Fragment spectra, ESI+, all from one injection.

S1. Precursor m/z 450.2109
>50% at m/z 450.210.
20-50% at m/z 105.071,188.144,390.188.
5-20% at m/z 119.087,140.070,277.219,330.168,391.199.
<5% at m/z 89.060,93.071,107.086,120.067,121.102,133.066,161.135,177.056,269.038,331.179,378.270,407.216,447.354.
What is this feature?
Neutral losses: C2H4O2 to 390.188. Small ions: 121.102 C9H13+, 107.086 C8H11+, 93.071 C7H9+, 89.060 C4H9O2+. No formula scored well. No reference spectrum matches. Retention time: 270 s.

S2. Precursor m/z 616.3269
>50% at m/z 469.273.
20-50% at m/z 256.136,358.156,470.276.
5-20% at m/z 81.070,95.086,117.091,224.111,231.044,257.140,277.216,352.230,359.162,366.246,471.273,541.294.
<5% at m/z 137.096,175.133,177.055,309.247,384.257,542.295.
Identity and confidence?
Neutral losses: C2H5NO2 to 541.294. Small ions: 95.086 C7H11+, 81.070 C6H9+. No formula scored well. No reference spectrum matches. Retention time: 269 s.

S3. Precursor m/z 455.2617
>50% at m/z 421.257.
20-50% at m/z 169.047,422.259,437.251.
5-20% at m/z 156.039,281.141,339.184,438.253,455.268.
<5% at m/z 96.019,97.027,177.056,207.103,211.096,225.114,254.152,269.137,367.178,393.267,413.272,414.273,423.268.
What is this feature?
Ion formula probably C22H40NaO8+. Retention time: 278 s.

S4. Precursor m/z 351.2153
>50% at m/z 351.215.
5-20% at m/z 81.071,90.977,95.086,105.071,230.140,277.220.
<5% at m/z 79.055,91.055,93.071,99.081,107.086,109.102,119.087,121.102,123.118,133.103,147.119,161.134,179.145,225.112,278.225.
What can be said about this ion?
Ion formula probably C20H31O5+. This ion alone may not settle the call. Retention time: 272 s.

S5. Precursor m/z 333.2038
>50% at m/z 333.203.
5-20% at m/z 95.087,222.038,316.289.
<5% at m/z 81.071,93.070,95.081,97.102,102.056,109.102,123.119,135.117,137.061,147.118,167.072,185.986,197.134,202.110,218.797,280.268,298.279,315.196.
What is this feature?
Ion formula probably C18H30NaO4+. A better scan would help confirm this. Retention time: 271 s.

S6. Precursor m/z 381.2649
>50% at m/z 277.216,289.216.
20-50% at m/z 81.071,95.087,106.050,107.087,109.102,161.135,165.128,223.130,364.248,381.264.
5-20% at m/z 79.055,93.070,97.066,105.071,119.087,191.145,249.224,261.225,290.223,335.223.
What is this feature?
Ion formula probably C22H37O5+. Retention time: 274 s.
Peak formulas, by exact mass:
79.055 C6H7+
81.071 C6H9+
93.070 C7H9+
95.087 C7H11+
97.066 C6H9O+
105.071 C8H9+
107.087 C8H11+
165.128 C11H17O+
277.216 C18H29O2+ (loss of C4H8O3)
289.216 C19H29O2+ (loss of C3H8O3)
290.223 C19H30O2+•
335.223 C20H31O4+ (loss of C2H6O)
381.264 precursor

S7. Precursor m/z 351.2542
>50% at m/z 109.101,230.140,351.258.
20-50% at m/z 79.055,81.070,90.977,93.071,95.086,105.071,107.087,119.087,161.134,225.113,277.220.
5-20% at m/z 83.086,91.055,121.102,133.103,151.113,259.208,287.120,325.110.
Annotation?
Ion formula probably C21H35O4+. A better scan would help confirm this. Retention time: 276 s.
Peak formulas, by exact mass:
79.055 C6H7+
81.070 C6H9+
83.086 C6H11+
91.055 C7H7+
93.071 C7H9+
95.086 C7H11+
105.071 C8H9+
109.101 C8H13+
121.102 C9H13+
151.113 C10H15O+
225.113 C12H17O4+ (loss of C9H18)

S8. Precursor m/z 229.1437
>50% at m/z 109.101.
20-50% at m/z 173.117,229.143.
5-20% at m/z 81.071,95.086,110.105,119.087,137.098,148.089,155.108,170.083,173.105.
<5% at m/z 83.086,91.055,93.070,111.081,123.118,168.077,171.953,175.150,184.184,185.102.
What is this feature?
C12H21O4+; most likely C12H20O4 as [M+H]+. No structure assigned. Retention time: 277 s.
Peak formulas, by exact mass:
81.071 C6H9+ (loss of C6H12O4)
83.086 C6H11+ (loss of C6H10O4)
95.086 C7H11+ (loss of C5H10O4)
109.101 C8H13+ (loss of C4H8O4)
111.081 C7H11O+ (loss of C5H10O3)
148.089 C10H12O+•
155.108 C9H15O2+ (loss of C3H6O2)
173.117 C9H17O3+ (loss of C3H4O)
229.143 precursor

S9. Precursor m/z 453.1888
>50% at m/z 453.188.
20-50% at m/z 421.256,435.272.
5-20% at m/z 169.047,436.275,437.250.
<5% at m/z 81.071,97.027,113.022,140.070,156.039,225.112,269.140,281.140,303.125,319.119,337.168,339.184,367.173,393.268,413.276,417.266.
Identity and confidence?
Ion formula C24H30NaO7+; adduct and structure open. This ion alone may not settle the call. Retention time: 276 s.

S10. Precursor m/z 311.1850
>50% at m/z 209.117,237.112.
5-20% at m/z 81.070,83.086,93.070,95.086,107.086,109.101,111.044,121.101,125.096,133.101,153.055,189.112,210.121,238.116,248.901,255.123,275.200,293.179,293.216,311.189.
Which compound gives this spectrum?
C17H27O5+; most likely C17H26O5 as [M+H]+. No structure assigned. Retention time: 273 s.
Peak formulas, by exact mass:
81.070 C6H9+
83.086 C6H11+
93.070 C7H9+
95.086 C7H11+
107.086 C8H11+
109.101 C8H13+
111.044 C6H7O2+
121.101 C9H13+ (loss of C8H14O5)
125.096 C8H13O+ (loss of C9H14O4)
133.101 C10H13+ (loss of C7H14O5)
153.055 C8H9O3+ (loss of C9H18O2)
189.112 C9H17O4+ (loss of C8H10O)
209.117 C12H17O3+ (loss of C5H10O2)
237.112 C13H17O4+ (loss of C4H10O)
255.123 C13H19O5+ (loss of C4H8)

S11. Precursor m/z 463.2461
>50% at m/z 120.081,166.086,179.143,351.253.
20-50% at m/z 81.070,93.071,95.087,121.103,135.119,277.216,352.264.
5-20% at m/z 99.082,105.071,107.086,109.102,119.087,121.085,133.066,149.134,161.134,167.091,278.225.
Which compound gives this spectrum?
Small ions: 120.081 C8H10N+, 109.102 C8H13+, 107.086 C8H11+, 105.071 C8H9+, 95.087 C7H11+, 93.071 C7H9+, 81.070 C6H9+. No formula scored well. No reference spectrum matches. Retention time: 274 s.

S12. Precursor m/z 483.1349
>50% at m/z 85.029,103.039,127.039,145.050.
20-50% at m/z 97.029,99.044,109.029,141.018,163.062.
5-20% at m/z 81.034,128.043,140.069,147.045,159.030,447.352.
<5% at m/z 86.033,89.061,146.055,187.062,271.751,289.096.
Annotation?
Ion formula probably C18H27O15+. Retention time: 271 s.
Peak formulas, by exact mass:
81.034 C5H5O+
85.029 C4H5O2+
97.029 C5H5O2+
99.044 C5H7O2+
103.039 C4H7O3+
109.029 C6H5O2+
127.039 C6H7O3+
141.018 C6H5O4+
145.050 C6H9O4+

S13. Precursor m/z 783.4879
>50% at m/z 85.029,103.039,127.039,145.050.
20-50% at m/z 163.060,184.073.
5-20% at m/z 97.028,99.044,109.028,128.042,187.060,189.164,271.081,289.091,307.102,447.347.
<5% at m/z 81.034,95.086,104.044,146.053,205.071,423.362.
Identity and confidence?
Ion formula probably C42H71O13+. This ion alone may not settle the call. Retention time: 276 s.
Peak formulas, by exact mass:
81.034 C5H5O+
85.029 C4H5O2+
97.028 C5H5O2+
99.044 C5H7O2+
103.039 C4H7O3+
109.028 C6H5O2+
127.039 C6H7O3+
145.050 C6H9O4+
163.060 C6H11O5+
184.073 C9H12O4+•
187.060 C8H11O5+
189.164 C14H21+
205.071 C8H13O6+
271.081 C12H15O7+
289.091 C12H17O8+
307.102 C12H19O9+
423.362 C30H47O+
447.347 C28H47O4+

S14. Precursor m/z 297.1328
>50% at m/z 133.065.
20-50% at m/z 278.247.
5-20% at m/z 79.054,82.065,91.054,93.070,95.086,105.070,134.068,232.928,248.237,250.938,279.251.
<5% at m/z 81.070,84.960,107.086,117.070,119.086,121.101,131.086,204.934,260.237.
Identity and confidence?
Ion formula probably C15H21O6+. Retention time: 276 s.
Peak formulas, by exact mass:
79.054 C6H7+
81.070 C6H9+
91.054 C7H7+
93.070 C7H9+
95.086 C7H11+
105.070 C8H9+ (loss of C7H12O6)
107.086 C8H11+ (loss of C7H10O6)
133.065 C9H9O+ (loss of C6H12O5)

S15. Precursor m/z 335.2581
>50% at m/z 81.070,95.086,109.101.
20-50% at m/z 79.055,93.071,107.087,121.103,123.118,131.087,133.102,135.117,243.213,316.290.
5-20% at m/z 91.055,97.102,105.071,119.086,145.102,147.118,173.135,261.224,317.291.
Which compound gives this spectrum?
Tentative formulas, best first: C21H35O3+ (score 0.76, explains 54%). Under C21H35O3+: peaks explained: 145.102 C11H13+, 135.117 C10H15+, 119.086 C9H11+, 109.101 C8H13+, 107.087 C8H11+, 105.071 C8H9+, 97.102 C7H13+, 95.086 C7H11+, 93.071 C7H9+, 91.055 C7H7+, 81.070 C6H9+, 79.055 C6H7+. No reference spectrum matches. Retention time: 269 s.

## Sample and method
Source: Zea mays with Bacillus subtilis
Mass spectrometer: Q-Exactive
Preparation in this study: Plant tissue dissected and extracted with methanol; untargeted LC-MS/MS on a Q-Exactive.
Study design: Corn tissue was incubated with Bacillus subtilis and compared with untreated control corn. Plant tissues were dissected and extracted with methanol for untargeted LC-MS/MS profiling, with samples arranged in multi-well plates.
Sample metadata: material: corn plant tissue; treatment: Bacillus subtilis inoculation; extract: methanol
Dataset: Corn-Bacillus Interaction V
Tags: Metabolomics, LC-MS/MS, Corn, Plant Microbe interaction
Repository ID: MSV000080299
